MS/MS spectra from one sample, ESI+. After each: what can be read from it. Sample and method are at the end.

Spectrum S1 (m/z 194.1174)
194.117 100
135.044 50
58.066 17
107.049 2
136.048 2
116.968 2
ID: Tentatively (4-carboxyphenyl)methyl-trimethylazanium, C[N+](C)(C)Cc1ccc(C(=O)O)cc1 (C11H16NO2, [M]+). (p = 0.58). Eluted at 452 s.
Annotated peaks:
58.066 C3H8N+
107.049 C7H7O+ (loss of C4H9NO)
135.044 C8H7O2+ (loss of C3H9N)
194.117 precursor
Structure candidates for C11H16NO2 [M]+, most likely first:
(4-carboxyphenyl)methyl-trimethylazanium, C[N+](C)(C)Cc1ccc(C(=O)O)cc1 58%
(3-carboxyphenyl)methyl-trimethylazanium, C[N+](C)(C)Cc1cccc(C(=O)O)c1 6%
none of these 36%

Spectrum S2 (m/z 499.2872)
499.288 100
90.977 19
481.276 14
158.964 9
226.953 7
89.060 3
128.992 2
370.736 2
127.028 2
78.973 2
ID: The ion is C24H44NaO9+. This ion alone may not settle the call. Eluted at 459 s.

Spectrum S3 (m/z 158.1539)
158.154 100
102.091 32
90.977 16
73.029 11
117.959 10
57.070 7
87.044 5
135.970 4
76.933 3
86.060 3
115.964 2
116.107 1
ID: Best ion formula, uncertain: C9H20NO+. Eluted at 461 s.

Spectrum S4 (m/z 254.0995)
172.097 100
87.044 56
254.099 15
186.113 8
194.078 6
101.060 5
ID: Tentatively 2-[acetyl(2-acetyloxyethyl)amino]ethyl acetate, CC(=O)OCCN(CCOC(C)=O)C(C)=O (C10H17NO5, [M+Na]+). (p = 0.65). Eluted at 461 s.
Annotated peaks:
87.044 C4H7O2+
101.060 C5H9O2+
172.097 C8H14NO3+ (loss of C2H3NaO2)
186.113 C9H16NO3+ (loss of CHNaO2)
194.078 C8H13NNaO3+ (loss of C2H4O2)
254.099 precursor
Structure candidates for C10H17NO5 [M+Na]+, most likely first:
2-[acetyl(2-acetyloxyethyl)amino]ethyl acetate, CC(=O)OCCN(CCOC(C)=O)C(C)=O 65%
none of these 35%

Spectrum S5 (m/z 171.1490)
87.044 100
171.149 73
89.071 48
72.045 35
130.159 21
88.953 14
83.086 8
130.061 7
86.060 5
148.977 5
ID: Likely formula C9H18N2O ([M+H]+, ion C9H19N2O+). Eluted at 463 s.

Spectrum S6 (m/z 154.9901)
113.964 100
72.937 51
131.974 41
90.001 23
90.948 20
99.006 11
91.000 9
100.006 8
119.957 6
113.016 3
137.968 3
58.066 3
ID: Probably not a sample metabolite as such: iron adduct ion, FeC4H7N2O+. (p = 0.91). Eluted at 464 s.

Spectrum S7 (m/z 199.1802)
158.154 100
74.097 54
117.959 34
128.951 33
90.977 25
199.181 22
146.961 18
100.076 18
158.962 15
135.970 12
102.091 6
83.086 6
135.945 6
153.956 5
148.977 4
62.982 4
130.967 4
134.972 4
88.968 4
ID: Best ion formula, uncertain: C11H23N2O+. (p = 0.64). Eluted at 454 s.
Annotated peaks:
74.097 C4H12N+
83.086 C6H11+
100.076 C5H10NO+ (loss of C6H13N)
102.091 C5H12NO+ (loss of C6H11N)
158.154 C9H20NO+ (loss of C2H3N)
199.181 precursor

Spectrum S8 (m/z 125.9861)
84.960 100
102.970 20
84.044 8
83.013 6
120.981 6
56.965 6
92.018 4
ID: Probably not a sample metabolite as such: calcium adduct ion, CaC3H4NO2+. (p = 0.65). Eluted at 454 s.

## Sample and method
Source given for the study: food metagenome
Acquired on: maXis
Preparation in this study: Ethanol extraction of food and beverage samples; C18 reversed-phase UHPLC; Bruker maXis Impact Q-TOF; positive polarity LC-MS/MS with ramped collision energies.
Extract: ethanol
Material: food and beverage
Method: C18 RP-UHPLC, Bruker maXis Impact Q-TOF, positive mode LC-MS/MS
Title: Global Foodomics dataset 3500
